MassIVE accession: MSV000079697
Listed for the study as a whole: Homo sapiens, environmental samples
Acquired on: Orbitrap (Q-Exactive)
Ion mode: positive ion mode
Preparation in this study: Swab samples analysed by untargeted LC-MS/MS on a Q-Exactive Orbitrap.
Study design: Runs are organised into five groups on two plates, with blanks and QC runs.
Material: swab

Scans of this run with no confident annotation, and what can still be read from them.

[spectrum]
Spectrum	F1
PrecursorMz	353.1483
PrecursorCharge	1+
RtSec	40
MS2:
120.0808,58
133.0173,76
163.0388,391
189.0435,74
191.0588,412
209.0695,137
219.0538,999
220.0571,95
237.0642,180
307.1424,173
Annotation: Mass differences fit CH2O2 to 307.1424. By mass alone: 120.0808 C8H10N+. Candidate ion formulas, none certain: C12H25N4O6S+ (91% of fragment height). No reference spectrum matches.

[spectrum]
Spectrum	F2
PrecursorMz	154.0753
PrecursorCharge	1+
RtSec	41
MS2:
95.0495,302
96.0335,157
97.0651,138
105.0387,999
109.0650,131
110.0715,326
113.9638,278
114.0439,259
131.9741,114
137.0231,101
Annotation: By mass alone: 109.0650 C7H9O+, 97.0651 C6H9O+, 95.0495 C6H7O+. Formula: undetermined. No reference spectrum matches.

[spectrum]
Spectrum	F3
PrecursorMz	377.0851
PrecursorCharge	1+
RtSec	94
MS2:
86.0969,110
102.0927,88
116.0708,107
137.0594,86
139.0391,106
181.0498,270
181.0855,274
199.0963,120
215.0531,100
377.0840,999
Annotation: By mass alone: 139.0391 C7H7O3+, 116.0708 C5H10NO2+, 86.0969 C5H12N+. Often a marker: 86.0969 (leucine or isoleucine immonium); isomers are possible. Formula: undetermined. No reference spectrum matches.

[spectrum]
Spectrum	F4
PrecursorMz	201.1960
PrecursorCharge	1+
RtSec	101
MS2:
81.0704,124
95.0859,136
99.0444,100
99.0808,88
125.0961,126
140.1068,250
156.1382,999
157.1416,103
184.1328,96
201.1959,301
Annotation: Mass differences fit C2H7N to 156.1382. Fragment formulas: 156.1382 C9H18NO+, 99.0808 C6H11O+, 95.0859 C7H11+, 81.0704 C6H9+. Ion C11H25N2O+, likely [M+H]+ of C11H24N2O; structure open. (p = 0.84).
Ranked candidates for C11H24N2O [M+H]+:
0.15 N-[3-(dimethylamino)propyl]hexanamide, CCCCCC(=O)NCCCN(C)C
0.85 something else

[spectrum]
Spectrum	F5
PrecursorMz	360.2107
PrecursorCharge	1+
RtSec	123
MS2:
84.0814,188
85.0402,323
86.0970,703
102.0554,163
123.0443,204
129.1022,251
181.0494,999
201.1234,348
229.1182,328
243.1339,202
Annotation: By mass alone: 123.0443 C7H7O2+, 102.0554 C4H8NO2+, 86.0970 C5H12N+, 85.0402 C3H5N2O+, 84.0814 C5H10N+. Often a marker: 86.0970 (leucine or isoleucine immonium), 84.0814 (lysine or pipecolate immonium); isomers are possible. Formula: undetermined. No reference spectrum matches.

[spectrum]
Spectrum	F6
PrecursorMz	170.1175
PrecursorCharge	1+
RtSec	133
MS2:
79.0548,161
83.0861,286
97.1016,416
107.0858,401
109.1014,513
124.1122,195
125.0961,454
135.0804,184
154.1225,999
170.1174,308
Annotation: Mass differences fit H2O + NH3 to 135.0804, CH3NO to 125.0961, CH2O2 to 124.1122, C3H9NO2 to 79.0548. Peaks explained: 125.0961 C8H13O+, 109.1014 C8H13+, 97.1016 C7H13+. Ion formula C9H16NO2+; adduct and structure open. (p = 0.98)

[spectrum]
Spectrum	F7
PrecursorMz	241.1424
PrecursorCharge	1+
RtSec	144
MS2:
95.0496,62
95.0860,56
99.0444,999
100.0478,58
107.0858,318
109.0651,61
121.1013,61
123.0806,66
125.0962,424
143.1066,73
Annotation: Fragments: 143.1066 C8H15O2+, 125.0962 C8H13O+, 107.0858 C8H11+, 99.0444 C5H7O2+. Ion C13H21O4+, likely [M+H]+ of C13H20O4; structure open. (p = 0.84).
Ranked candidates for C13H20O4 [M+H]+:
0.13 6,6-dimethylundecane-2,5,7,10-tetrone, CC(=O)CCC(=O)C(C)(C)C(=O)CCC(C)=O (in silico)
0.08 tridecane-2,5,9,12-tetrone, CC(=O)CCC(=O)CCCC(=O)CCC(C)=O
0.03 CC12CCC3(OO1)C(C)(C)CCC(=O)C3(C)O2
0.76 something else

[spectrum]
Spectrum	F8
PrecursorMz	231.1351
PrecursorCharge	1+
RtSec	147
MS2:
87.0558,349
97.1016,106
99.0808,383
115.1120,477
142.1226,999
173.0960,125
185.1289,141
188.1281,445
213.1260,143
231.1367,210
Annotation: Mass differences fit H2O to 213.1260, CH2O2 to 185.1289. Ion formula C13H20NaO2+; adduct and structure open. This ion alone may not settle the call. Much of the strong signal is not assigned to this ion.

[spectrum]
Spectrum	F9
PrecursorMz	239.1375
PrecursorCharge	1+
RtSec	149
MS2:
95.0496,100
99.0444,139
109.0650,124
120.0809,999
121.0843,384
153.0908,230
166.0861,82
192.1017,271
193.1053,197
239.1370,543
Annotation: By mass alone: 120.0809 C8H10N+, 109.0650 C7H9O+, 99.0444 C5H7O2+, 95.0496 C6H7O+. Often a marker: 120.0809 (phenylalanine immonium); isomers are possible. Formula: undetermined. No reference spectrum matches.

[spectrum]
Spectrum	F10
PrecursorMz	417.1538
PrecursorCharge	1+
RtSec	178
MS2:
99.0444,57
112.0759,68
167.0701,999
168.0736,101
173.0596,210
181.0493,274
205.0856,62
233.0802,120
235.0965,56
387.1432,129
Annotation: Mass differences fit CH2O to 387.1432. Fragments: 387.1432 C21H23O7+, 233.0802 C13H13O4+, 205.0856 C12H13O3+, 181.0493 C9H9O4+, 173.0596 C11H9O2+, 167.0701 C9H11O3+. Tentatively Ciwujiatone, COc1cc(C(=O)C2COC(c3cc(OC)c(O)c(OC)c3)C2CO)cc(OC)c1O (C22H26O9, [M+H-H2O]+). Likely class: Furanoid lignans. (p = 0.54).
Ranked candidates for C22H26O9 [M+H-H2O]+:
0.54 Ciwujiatone, COc1cc(C(=O)C2COC(c3cc(OC)c(O)c(OC)c3)C2CO)cc(OC)c1O
0.03 COc1cc(C2OCC3C2COC3(O)c2cc(OC)c(O)c(OC)c2)cc(OC)c1O (in silico)
0.43 something else

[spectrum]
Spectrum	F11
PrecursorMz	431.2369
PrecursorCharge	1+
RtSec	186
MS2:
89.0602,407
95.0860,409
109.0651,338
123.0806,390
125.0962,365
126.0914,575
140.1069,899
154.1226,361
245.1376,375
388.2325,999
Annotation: Mass differences fit HNCO to 388.2325. By mass alone: 109.0651 C7H9O+, 95.0860 C7H11+, 89.0602 C4H9O2+. Often a marker: 89.0602 (polyethylene glycol unit); isomers are possible. Candidate ion formulas, none certain: C20H35N2O8+ (96% of fragment height). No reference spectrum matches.

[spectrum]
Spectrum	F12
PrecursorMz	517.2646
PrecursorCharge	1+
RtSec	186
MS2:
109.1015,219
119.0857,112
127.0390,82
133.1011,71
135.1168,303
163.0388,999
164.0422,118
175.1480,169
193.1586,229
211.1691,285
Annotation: Mass differences fit C12H20O10 to 193.1586. Main product ions: 211.1691 C13H23O2+, 163.0388 C9H7O3+, 135.1168 C10H15+. [M+H]+ of C25H40O11; a weak lead is CC1=CC(=O)CC(C)(C)C1CCC(C)OC1OC(CO)C(O)C(OC(=O)CC(C)(O)CC(=O)O)C1O or something close to it. (p = 0.50)

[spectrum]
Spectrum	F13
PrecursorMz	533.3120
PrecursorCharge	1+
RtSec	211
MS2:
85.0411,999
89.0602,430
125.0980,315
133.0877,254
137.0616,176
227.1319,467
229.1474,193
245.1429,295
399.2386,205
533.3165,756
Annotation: By mass alone: 89.0602 C4H9O2+. Often a marker: 89.0602 (polyethylene glycol unit); isomers are possible. Formula: undetermined. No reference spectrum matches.

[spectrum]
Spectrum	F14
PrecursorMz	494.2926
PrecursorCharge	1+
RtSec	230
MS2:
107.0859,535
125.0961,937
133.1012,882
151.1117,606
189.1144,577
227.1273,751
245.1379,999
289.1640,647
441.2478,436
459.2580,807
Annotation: Mass differences fit H2O + NH3 to 459.2580. Best ion formula, uncertain: C23H44NO10+. A better scan would help confirm this. (p = 0.77)

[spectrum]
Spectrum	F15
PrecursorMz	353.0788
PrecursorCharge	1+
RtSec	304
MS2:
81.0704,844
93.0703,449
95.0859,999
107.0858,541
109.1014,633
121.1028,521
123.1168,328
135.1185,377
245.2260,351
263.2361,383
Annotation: Tentatively Diethylene glycol dibenzoate, O=C(OCCOCCOC(=O)c1ccccc1)c1ccccc1 (C18H18O5, [M+K]+). This ion alone may not settle the call. (p = 0.68)
